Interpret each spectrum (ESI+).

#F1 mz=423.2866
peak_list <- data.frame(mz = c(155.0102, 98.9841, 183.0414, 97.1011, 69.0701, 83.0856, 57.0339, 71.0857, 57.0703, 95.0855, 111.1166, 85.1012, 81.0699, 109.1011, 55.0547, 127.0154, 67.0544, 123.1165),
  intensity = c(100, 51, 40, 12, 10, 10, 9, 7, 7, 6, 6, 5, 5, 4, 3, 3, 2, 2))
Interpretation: Likely the lipid LPA O-18:1 (C21H43O6P, [M+H]+). It comes off at 7.8 min.
Peak formulas, by exact mass: 57.0339: C3H5O+ | 57.0703: C4H9+ | 69.0701: C5H9+ | 71.0857: C5H11+ | 81.0699: C6H9+ | 83.0856: C6H11+ | 85.1012: C6H13+ | 95.0855: C7H11+ | 97.1011: C7H13+ | 98.9841: H4O4P+ | 109.1011: C8H13+ | 111.1166: C8H15+ | 155.0102: C3H8O5P+ | 183.0414: C5H12O5P+

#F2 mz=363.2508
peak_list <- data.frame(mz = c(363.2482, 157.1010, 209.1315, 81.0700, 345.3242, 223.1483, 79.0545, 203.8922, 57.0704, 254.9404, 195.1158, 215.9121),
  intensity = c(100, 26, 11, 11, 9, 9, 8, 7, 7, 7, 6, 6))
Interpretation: Best ion formula, uncertain: C20H36NaO4+. A better scan would help confirm this. It comes off at 7.8 min.

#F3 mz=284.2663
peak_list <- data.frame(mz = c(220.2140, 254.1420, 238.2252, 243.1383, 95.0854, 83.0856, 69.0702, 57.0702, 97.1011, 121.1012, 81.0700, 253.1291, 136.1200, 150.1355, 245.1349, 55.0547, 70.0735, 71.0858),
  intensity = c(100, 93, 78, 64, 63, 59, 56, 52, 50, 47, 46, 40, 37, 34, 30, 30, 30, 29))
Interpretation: The ion is C18H35O2+. The selected precursor is its M+1 isotope peak. It comes off at 7.7 min.

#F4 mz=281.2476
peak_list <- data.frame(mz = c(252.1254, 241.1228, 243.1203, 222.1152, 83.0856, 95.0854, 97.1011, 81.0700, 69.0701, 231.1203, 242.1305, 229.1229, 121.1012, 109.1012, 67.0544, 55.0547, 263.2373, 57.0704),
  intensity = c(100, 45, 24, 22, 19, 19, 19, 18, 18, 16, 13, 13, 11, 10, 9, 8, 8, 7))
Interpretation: Best ion formula, uncertain: C18H33O2+. Much of the strong signal is not assigned to this ion. It comes off at 7.8 min.

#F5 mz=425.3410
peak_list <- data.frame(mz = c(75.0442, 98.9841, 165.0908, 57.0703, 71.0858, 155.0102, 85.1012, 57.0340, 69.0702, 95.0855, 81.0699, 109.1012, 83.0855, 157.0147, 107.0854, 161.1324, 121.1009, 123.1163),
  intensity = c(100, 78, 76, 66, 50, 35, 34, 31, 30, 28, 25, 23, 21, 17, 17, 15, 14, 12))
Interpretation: The ion is C29H45O2+. Likely class: Steroids and steroid derivatives. A better scan would help confirm this. It comes off at 7.8 min.
Peak formulas, by exact mass: 57.0340: C3H5O+ | 57.0703: C4H9+ | 69.0702: C5H9+ | 71.0858: C5H11+ | 75.0442: C3H7O2+ | 81.0699: C6H9+ | 83.0855: C6H11+ | 85.1012: C6H13+ | 95.0855: C7H11+ | 107.0854: C8H11+ | 109.1012: C8H13+ | 121.1009: C9H13+ | 123.1163: C9H15+ | 161.1324: C12H17+ | 165.0908: C10H13O2+

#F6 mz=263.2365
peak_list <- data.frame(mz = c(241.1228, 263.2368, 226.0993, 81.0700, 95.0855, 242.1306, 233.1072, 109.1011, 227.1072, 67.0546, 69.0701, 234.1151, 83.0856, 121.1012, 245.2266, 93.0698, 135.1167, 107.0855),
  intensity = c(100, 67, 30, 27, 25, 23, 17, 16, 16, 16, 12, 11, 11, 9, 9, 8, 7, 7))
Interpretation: The ion is C18H31O+. Much of the strong signal is not assigned to this ion. It comes off at 7.7 min.

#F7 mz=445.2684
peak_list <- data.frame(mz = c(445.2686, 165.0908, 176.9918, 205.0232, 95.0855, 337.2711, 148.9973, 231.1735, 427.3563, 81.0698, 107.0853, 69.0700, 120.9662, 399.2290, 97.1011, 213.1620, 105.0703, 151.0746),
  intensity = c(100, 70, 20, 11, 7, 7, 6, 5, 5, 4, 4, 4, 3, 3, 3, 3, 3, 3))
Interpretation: Best ion formula, uncertain: C21H43NaO6P+. A better scan would help confirm this. It comes off at 7.8 min.
Chance of each structure for C21H43O6P [M+Na]+: 1-O-octadecylglycerone 3-phosphate, CCCCCCCCCCCCCCCCCCOCC(=O)COP(=O)(O)O: 12% | 3-[ethoxy(hydroxy)phosphoryl]oxypropyl hexadecanoate, CCCCCCCCCCCCCCCC(=O)OCCCOP(=O)(O)OCC: 3% | none of these: 85%
Peak formulas, by exact mass: 69.0700: C5H9+ | 81.0698: C6H9+ | 95.0855: C7H11+ | 97.1011: C7H13+ | 105.0703: C8H9+ | 107.0853: C8H11+ | 148.9973: C2H7NaO4P+ | 151.0746: C9H11O2+ | 165.0908: C10H13O2+ | 176.9918: C3H7NaO5P+ | 205.0232: C5H11NaO5P+ | 231.1735: C16H23O+ | 337.2711: C19H38NaO3+ | 445.2686: C21H43NaO6P+ (precursor)

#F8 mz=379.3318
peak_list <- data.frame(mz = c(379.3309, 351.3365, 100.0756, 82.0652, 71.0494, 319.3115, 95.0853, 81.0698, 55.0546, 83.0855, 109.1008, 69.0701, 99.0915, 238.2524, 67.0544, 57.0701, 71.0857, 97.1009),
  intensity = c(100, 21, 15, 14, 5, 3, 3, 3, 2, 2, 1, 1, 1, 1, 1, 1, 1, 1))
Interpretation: Best ion formula, uncertain: C23H43N2O2+. Another ion of the same compound would help confirm this. It comes off at 7.9 min.
Peak formulas, by exact mass: 55.0546: C4H7+ | 67.0544: C5H7+ | 69.0701: C5H9+ | 71.0494: C4H7O+ | 81.0698: C6H9+ | 82.0652: C5H8N+ | 83.0855: C6H11+ | 95.0853: C7H11+ | 99.0915: C5H11N2+ | 100.0756: C5H10NO+ | 109.1008: C8H13+ | 238.2524: C16H32N+ | 319.3115: C21H39N2+ (loss of C2H4O2) | 351.3365: C22H43N2O+ (loss of CO) | 379.3309: C23H43N2O2+ (precursor)

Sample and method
Source given for the study: environmental samples
Mass spectrometer: Q Exactive
Preparation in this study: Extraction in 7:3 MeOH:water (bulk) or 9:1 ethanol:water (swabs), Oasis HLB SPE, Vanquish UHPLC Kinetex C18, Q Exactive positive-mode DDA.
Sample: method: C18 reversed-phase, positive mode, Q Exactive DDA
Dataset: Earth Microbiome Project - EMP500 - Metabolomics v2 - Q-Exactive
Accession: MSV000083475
